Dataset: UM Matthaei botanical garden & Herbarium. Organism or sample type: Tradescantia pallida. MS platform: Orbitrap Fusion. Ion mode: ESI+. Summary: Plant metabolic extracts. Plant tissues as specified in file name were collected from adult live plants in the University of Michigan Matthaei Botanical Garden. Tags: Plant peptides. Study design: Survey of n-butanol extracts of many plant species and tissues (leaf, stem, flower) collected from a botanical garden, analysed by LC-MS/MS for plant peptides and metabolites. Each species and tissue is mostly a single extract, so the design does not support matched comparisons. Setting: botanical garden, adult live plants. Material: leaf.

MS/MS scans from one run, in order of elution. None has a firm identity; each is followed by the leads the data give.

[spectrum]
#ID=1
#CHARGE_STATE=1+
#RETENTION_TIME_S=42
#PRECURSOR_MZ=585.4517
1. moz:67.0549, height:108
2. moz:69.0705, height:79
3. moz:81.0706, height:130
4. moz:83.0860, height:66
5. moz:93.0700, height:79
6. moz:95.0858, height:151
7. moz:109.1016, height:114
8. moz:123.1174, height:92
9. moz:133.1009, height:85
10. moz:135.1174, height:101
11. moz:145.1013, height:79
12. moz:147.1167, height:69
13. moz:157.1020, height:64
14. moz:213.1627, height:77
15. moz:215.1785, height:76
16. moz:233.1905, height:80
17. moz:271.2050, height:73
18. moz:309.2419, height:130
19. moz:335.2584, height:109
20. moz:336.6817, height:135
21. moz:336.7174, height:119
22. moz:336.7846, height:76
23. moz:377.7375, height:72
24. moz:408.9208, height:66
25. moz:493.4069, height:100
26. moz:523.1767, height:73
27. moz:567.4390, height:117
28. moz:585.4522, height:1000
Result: Ion formula probably C37H61O5+. Estimated probability 0.85.
Peaks: m/z 585.4522 C37H61O5+ precursor; m/z 493.4069 C34H53O2+ (loss of C3H8O3); m/z 335.2584 C21H35O3+; m/z 309.2419 C19H33O3+; m/z 271.2050 C19H27O+; m/z 233.1905 C16H25O+; m/z 157.1020 C12H13+; m/z 147.1167 C11H15+; m/z 145.1013 C11H13+; m/z 135.1174 C10H15+; m/z 133.1009 C10H13+; m/z 123.1174 C9H15+; m/z 109.1016 C8H13+; m/z 95.0858 C7H11+; m/z 93.0700 C7H9+; m/z 83.0860 C6H11+; m/z 81.0706 C6H9+; m/z 69.0705 C5H9+; m/z 67.0549 C5H7+

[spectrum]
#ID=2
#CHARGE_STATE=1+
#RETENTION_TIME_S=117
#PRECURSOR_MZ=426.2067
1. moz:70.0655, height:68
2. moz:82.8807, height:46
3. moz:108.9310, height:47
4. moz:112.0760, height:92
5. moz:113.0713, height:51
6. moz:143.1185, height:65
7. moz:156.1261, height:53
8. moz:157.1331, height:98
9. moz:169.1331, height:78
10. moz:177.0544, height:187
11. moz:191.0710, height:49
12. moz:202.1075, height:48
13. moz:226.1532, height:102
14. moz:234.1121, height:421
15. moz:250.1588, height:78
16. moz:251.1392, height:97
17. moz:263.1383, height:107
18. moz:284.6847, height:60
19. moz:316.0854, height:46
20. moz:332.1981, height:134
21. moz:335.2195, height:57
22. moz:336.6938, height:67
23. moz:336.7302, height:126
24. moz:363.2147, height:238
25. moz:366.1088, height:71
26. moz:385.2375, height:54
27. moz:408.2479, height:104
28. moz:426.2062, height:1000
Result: Fragments with one fitting formula: 143.1185 C7H15N2O+, 113.0713 C5H9N2O+, 112.0760 C6H10NO+, 70.0655 C4H8N+. Often a marker: 70.0655 (proline immonium); isomers are possible.

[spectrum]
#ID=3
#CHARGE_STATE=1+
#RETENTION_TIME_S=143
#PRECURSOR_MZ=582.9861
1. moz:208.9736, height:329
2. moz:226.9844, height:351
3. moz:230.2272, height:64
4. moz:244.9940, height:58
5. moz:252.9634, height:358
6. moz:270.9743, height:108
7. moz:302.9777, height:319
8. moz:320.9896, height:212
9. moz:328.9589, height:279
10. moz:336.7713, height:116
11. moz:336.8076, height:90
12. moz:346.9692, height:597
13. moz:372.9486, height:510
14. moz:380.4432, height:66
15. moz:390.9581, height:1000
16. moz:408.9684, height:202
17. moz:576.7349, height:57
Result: Likely inorganic or metal-containing ion. Estimated probability 0.65.

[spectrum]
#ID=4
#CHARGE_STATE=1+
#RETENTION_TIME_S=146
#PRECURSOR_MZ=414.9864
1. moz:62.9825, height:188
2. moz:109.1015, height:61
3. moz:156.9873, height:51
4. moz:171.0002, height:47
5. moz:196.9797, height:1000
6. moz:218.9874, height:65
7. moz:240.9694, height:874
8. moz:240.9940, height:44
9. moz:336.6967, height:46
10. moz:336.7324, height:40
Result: Likely inorganic or metal-containing ion. Estimated probability 0.80.

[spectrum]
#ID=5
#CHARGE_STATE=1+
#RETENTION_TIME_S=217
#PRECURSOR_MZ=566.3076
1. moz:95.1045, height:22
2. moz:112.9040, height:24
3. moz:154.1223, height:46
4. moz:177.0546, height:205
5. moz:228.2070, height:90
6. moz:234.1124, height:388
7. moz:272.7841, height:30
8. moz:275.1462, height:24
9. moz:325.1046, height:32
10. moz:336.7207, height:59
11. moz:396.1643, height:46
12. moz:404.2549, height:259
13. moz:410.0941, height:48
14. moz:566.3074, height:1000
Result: Neutral losses: C6H10O5 to 404.2549. Formula candidates: C28H44N3O9+ (70% of fragment height).

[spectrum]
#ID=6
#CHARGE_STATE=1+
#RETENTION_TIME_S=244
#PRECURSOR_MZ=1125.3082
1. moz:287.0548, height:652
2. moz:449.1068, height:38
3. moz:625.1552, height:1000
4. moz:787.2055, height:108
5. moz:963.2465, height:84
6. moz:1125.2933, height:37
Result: [M]+ of C53H57O27; a weak lead is Peonidin-3-caffeoyl-feruloyl sophoroside-5-glucoside, COc1cc(C=CC(=O)OCC2OC(OC3C(Oc4cc5c(OC6OC(CO)C(O)C(O)C6O)cc(O)cc5[o+]c4-c4ccc(O)c(OC)c4)OC(COC(=O)C=Cc4ccc(O)c(O)c4)C(O)C3O)C(O)C(O)C2O)ccc1O or something close to it. Likely class: Flavonoids. Estimated probability 0.53.
Peaks: m/z 625.1552 C31H29O14+; m/z 287.0548 C15H11O6+

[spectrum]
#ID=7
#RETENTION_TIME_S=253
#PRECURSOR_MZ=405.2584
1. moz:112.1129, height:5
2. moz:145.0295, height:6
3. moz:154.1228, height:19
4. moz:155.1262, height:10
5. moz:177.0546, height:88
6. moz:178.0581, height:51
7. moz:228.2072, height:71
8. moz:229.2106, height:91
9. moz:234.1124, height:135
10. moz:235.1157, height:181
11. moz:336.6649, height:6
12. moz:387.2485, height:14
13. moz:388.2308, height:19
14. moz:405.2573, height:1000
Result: Ion formula probably C22H34N3O4+. What was isolated is the M+1 isotope of that ion.

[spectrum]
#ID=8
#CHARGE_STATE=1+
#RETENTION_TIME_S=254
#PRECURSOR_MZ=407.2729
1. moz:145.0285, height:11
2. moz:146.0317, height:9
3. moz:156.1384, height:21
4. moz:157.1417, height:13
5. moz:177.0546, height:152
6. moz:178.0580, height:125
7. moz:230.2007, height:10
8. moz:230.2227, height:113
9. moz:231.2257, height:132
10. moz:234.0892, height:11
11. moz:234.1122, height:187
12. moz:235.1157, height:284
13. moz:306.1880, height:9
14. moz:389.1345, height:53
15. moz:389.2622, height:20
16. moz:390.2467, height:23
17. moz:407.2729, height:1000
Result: Ion formula probably C22H36N3O4+. What was isolated is the M+1 isotope of that ion.

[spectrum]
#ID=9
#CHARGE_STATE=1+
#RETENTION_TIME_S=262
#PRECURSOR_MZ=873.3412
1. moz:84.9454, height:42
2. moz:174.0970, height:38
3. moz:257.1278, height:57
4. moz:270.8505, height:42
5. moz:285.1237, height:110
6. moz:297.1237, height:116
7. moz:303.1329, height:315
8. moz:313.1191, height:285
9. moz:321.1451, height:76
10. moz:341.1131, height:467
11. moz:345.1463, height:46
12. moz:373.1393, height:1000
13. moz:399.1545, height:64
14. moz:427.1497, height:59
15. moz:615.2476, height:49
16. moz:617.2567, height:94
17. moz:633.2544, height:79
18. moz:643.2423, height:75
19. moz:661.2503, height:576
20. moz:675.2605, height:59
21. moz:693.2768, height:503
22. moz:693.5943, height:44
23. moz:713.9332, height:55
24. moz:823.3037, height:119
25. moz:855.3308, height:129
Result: Neutral losses: H2O to 855.3308, C6H12O6 to 693.2768.

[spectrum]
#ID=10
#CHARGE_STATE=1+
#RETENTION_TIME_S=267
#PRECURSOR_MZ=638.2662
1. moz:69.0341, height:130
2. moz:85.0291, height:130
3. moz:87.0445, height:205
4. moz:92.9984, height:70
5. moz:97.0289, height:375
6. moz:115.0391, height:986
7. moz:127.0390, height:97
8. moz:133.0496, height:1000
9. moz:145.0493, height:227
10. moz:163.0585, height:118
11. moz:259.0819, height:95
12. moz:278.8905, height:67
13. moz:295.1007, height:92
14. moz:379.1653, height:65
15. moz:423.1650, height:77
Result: [M+NH4]+ of C27H40O16; a weak lead is C=CCc1ccc(OC2OC(COC3OCC(O)C(O)C3O)C(O)C(O)C2OC2OC(CO)C(O)C(O)C2O)c(OC)c1 or something close to it. Estimated probability 0.52.
Candidates for C27H40O16 [M+NH4]+, with the chance of each: C=CCc1ccc(OC2OC(COC3OCC(O)C(O)C3O)C(O)C(O)C2OC2OC(CO)C(O)C(O)C2O)c(OC)c1 (0.22); other (0.78)
Peaks: m/z 259.0819 C11H15O7+; m/z 145.0493 C6H9O4+; m/z 133.0496 C5H9O4+; m/z 127.0390 C6H7O3+; m/z 115.0391 C5H7O3+; m/z 97.0289 C5H5O2+; m/z 87.0445 C4H7O2+; m/z 85.0291 C4H5O2+; m/z 69.0341 C4H5O+

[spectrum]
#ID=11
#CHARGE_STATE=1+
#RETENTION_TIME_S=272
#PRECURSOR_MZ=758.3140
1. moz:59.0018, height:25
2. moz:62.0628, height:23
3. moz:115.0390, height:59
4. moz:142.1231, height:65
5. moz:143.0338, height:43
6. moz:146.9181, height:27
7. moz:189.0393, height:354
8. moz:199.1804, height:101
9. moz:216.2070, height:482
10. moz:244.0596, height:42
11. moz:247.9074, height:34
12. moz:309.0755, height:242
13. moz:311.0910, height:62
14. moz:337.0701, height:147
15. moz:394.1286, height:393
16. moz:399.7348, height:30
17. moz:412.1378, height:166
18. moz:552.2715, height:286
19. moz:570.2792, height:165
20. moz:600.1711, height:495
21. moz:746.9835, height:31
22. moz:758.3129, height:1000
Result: Fragments with one fitting formula: 142.1231 C8H16NO+, 115.0390 C5H7O3+.

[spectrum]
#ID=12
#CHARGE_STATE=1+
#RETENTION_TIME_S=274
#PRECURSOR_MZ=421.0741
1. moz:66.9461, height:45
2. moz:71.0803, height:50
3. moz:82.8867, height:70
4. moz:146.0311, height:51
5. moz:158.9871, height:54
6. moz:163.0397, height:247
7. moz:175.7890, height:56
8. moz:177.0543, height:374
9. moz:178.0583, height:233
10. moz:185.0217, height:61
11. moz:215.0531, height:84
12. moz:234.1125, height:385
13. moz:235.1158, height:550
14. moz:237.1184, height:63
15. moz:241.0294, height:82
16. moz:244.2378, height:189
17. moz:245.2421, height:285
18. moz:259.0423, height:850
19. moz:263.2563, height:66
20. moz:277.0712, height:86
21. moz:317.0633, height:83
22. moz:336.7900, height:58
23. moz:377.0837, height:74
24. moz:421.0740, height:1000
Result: Likely formula C17H18O11 ([M+Na]+, ion C17H18NaO11+).

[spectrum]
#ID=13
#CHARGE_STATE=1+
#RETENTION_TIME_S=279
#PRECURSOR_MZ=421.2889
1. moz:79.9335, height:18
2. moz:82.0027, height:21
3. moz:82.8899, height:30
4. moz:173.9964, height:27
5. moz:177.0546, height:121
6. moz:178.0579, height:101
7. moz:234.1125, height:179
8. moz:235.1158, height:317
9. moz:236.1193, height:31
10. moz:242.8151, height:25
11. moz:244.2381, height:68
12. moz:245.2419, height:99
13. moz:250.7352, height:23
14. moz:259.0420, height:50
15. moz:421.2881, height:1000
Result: Composition C23H38N3O4+; not identified further. What was isolated is the M+1 isotope of that ion.

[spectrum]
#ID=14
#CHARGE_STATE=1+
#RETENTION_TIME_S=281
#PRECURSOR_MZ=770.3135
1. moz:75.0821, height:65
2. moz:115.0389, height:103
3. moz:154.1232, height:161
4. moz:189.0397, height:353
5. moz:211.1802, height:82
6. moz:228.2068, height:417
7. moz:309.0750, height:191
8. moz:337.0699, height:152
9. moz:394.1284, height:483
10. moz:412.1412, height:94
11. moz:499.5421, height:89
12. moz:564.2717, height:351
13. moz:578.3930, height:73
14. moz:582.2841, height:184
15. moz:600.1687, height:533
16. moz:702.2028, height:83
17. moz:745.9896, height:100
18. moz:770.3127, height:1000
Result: Fragments with one fitting formula: 154.1232 C9H16NO+, 115.0389 C5H7O3+.

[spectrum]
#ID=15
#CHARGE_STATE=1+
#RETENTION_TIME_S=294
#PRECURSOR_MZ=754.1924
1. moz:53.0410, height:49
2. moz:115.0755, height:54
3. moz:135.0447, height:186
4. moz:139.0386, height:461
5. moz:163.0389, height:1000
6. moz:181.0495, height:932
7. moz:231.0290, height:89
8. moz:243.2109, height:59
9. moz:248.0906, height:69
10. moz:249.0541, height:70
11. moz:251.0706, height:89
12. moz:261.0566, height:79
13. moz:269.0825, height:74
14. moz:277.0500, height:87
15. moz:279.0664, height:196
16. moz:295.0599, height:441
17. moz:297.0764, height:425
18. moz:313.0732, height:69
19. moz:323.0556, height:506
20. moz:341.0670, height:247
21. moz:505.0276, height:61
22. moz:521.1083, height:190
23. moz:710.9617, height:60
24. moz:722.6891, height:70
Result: Fragments with one fitting formula: 115.0755 C6H11O2+. Formula candidates: C43H32NO12+ (94% of fragment height).

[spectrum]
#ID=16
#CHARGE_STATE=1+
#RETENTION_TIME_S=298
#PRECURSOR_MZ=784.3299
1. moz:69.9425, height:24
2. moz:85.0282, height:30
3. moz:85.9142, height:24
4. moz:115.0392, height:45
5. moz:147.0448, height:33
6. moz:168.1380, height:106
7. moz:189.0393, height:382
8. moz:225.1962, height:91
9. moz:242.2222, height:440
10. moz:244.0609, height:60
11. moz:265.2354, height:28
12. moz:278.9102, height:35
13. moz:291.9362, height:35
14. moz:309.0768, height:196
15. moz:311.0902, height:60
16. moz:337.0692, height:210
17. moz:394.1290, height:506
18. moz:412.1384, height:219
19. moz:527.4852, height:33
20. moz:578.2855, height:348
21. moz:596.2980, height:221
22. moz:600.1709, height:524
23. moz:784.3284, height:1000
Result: Fragments with one fitting formula: 115.0392 C5H7O3+, 85.0282 C4H5O2+.

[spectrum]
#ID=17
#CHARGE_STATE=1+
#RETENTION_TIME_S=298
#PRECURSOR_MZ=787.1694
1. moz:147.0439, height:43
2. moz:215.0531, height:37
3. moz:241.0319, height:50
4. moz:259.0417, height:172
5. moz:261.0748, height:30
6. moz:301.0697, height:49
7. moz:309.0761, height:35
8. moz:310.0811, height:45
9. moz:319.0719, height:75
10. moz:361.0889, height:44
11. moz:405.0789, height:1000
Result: Ion formula probably C36H35O20+. A better scan would help confirm this.

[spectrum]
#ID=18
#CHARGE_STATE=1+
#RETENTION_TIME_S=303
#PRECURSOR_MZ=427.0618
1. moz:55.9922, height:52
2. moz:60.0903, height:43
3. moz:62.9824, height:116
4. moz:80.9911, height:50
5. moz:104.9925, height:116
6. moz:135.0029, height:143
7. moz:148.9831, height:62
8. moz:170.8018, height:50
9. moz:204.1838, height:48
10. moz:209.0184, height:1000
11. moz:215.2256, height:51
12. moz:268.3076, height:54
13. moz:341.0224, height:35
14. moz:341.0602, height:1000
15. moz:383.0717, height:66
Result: Formula candidates: C19H20ClO7S+ (58% of fragment height).

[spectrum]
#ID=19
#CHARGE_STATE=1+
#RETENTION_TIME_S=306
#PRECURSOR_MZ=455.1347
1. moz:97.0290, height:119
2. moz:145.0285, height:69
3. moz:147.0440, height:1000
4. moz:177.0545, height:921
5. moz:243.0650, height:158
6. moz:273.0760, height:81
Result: Ion formula probably C24H23O9+. Estimated probability 0.51.
Peaks: m/z 273.0760 C15H13O5+ (loss of C9H10O4); m/z 243.0650 C14H11O4+; m/z 177.0545 C10H9O3+; m/z 147.0440 C9H7O2+; m/z 145.0285 C9H5O2+; m/z 97.0290 C5H5O2+
